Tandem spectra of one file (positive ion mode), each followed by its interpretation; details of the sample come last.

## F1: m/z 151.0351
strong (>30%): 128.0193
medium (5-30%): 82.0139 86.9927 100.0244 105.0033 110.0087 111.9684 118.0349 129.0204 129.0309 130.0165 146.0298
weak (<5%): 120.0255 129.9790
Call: Reads as magnesium adduct ion (MgC5H7N2O2+). RT = 29 s

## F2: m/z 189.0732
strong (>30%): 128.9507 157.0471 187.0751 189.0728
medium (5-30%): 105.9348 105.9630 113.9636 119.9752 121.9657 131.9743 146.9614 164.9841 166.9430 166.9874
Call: Neutral losses: CH4O to 157.0471. No confident formula. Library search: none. RT = 34 s

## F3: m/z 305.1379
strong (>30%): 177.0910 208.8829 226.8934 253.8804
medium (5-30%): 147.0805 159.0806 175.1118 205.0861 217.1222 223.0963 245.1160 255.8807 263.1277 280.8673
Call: Ion formula C17H21O5+; adduct and structure open. Much of the strong signal is not assigned to this ion. RT = 36 s

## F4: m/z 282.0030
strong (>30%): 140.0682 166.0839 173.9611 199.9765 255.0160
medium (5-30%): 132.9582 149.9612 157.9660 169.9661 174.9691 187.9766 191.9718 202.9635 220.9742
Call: Reads as inorganic or metal-containing ion. RT = 36 s

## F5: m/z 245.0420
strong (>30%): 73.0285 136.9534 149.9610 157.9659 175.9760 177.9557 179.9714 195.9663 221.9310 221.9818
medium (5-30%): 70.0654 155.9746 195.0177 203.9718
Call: Low-mass fragments fit 73.0285 C3H5O2+, 70.0654 C4H8N+. Commonly read as 70.0654 (proline immonium), though other structures fit. No confident formula. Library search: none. RT = 38 s

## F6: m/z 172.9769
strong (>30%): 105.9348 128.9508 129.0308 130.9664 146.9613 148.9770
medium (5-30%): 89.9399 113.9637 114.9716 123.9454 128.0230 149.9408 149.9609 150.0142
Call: Reads as inorganic or metal-containing ion. RT = 39 s

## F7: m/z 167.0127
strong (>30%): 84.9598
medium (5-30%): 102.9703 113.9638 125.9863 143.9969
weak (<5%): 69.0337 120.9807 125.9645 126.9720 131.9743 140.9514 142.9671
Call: Reads as inorganic or metal-containing ion. RT = 39 s

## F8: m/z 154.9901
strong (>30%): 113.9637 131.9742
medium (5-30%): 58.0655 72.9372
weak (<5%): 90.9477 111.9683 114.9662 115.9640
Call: Reads as inorganic or metal-containing ion. RT = 41 s

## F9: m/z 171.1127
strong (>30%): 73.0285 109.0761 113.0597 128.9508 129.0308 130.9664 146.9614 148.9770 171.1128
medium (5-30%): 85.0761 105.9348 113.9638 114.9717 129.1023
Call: Tentative composition C8H15N2O2+. Much of the strong signal is not assigned to this ion. RT = 41 s

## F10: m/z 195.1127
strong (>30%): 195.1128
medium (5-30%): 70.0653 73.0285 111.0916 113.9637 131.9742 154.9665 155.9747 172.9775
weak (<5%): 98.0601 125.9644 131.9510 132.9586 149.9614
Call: Tentative composition C10H15N2O2+. RT = 44 s

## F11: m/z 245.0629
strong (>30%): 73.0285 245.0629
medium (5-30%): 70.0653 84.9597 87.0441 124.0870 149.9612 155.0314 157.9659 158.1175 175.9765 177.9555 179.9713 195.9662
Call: Low-mass fragments fit 87.0441 C4H7O2+, 73.0285 C3H5O2+, 70.0653 C4H8N+. No confident formula. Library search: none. RT = 44 s

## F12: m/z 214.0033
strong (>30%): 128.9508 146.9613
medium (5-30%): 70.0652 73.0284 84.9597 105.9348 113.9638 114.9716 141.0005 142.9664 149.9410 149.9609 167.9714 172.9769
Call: Reads as inorganic or metal-containing ion. RT = 46 s

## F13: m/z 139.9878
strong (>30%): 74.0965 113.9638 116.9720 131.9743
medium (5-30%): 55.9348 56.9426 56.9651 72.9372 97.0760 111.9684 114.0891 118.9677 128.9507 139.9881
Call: Reads as inorganic or metal-containing ion. RT = 46 s

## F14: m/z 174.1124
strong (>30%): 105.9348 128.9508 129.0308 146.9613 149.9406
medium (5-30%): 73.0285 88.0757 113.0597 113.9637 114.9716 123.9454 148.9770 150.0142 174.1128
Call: Ion formula C8H16NO3+; adduct and structure open. May be an in-source fragment. Much of the strong signal is not assigned to this ion. RT = 46 s

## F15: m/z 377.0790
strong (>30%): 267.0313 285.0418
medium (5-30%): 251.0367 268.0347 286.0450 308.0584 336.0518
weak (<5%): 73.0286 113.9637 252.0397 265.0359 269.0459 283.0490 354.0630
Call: Candidate ion formulas, none certain: C18H18FN2O2S2+, score 0.18. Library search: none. RT = 49 s

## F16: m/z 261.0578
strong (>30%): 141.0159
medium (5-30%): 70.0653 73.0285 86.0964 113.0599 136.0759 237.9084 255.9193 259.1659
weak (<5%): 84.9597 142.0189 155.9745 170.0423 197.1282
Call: Low-mass fragments fit 73.0285 C3H5O2+, 70.0653 C4H8N+. No confident formula. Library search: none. RT = 51 s

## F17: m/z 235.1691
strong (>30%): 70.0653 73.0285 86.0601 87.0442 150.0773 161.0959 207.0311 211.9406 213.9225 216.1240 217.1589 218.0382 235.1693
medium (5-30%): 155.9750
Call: Neutral losses: H2O to 217.1589. Low-mass fragments fit 87.0442 C4H7O2+, 73.0285 C3H5O2+, 70.0653 C4H8N+. Commonly read as 70.0653 (proline immonium), though other structures fit. No confident formula. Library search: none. RT = 51 s

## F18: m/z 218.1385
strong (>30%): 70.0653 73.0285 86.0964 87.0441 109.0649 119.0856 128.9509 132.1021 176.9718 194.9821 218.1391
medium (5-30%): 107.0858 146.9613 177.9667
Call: Ion formula C10H20NO4+; adduct and structure open. RT = 56 s.
Peaks: 218.1391 = C10H20NO4+ (precursor) | 132.1021 = C6H14NO2+ (C4H6O2 lost) | 119.0856 = C9H11+ (CH9NO4 lost) | 109.0649 = C7H9O+ (C3H11NO3 lost) | 107.0858 = C8H11+ (C2H9NO4 lost) | 87.0441 = C4H7O2+ (C6H13NO2 lost) | 86.0964 = C5H12N+ (C5H8O4 lost) | 73.0285 = C3H5O2+ (C7H15NO2 lost) | 70.0653 = C4H8N+ (C6H12O4 lost)

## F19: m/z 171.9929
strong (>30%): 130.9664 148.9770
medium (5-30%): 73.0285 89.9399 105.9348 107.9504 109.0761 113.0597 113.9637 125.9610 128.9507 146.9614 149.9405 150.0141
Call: Reads as inorganic or metal-containing ion. RT = 59 s

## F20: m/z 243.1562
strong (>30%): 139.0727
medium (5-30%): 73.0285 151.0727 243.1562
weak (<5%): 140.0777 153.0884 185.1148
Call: No confident formula. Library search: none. RT = 59 s

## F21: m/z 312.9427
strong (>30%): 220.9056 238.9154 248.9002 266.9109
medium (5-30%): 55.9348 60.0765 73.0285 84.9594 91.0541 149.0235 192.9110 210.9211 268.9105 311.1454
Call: Reads as inorganic or metal-containing ion. RT = 62 s

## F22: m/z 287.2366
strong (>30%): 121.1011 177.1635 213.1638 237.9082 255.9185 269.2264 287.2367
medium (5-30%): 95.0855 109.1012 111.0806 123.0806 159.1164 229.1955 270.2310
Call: Ion formula C20H31O+; adduct and structure open. RT = 64 s.
Peaks: 287.2367 = C20H31O+ (precursor) | 269.2264 = C20H29+ (H2O lost) | 229.1955 = C17H25+ (C3H6O lost) | 213.1638 = C16H21+ (C4H10O lost) | 177.1635 = C13H21+ (C7H10O lost) | 159.1164 = C12H15+ (C8H16O lost) | 123.0806 = C8H11O+ (C12H20 lost) | 121.1011 = C9H13+ (C11H18O lost) | 111.0806 = C7H11O+ (C13H20 lost) | 109.1012 = C8H13+ (C12H18O lost) | 95.0855 = C7H11+ (C13H20O lost)

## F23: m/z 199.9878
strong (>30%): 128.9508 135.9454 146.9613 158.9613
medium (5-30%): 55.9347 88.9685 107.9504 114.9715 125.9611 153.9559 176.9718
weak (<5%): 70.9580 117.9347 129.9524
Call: Reads as inorganic or metal-containing ion. RT = 67 s

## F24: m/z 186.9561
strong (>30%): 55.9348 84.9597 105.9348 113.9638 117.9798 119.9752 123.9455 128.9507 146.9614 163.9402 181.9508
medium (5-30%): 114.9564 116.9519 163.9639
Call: Reads as inorganic or metal-containing ion. RT = 69 s

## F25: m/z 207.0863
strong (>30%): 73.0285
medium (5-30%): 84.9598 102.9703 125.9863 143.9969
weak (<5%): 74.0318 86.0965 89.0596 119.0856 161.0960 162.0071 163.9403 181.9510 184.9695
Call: Tentative composition C8H15O6+. This ion alone may not settle the call. RT = 69 s.
Peaks: 73.0285 = C3H5O2+ (C5H10O4 lost)

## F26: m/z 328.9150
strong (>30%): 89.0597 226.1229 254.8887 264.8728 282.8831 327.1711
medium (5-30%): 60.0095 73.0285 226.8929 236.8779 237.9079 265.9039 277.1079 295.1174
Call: Reads as inorganic or metal-containing ion. This scan alone may not settle the call. RT = 69 s

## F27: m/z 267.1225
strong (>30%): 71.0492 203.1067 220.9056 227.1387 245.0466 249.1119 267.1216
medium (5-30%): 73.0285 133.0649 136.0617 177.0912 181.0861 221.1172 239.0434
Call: Neutral losses: H2O to 249.1119, CH2O2 to 221.1172, CH2O2 + H2O to 203.1067. Low-mass fragments fit 73.0285 C3H5O2+, 71.0492 C4H7O+. No confident formula. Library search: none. RT = 74 s

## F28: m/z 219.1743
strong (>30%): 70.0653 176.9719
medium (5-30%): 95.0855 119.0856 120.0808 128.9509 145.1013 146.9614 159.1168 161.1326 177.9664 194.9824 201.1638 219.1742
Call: Neutral losses: H2O to 201.1638. Low-mass fragments fit 161.1326 C12H17+, 159.1168 C12H15+, 145.1013 C11H13+, 119.0856 C9H11+, 95.0855 C7H11+. No confident formula. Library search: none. RT = 77 s

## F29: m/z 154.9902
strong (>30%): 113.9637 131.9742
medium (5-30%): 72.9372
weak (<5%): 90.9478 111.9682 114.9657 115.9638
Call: Reads as inorganic or metal-containing ion. RT = 79 s

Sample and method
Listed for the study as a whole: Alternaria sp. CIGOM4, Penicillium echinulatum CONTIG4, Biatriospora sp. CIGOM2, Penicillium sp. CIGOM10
Acquired on: Q Exactive Plus
This injection: material: rice culture organic extract
Title: CIGOM SELECTED 15 g 20210726 MASSIVE
Keywords: marine fungi, deep-sea sediments, metabolomics
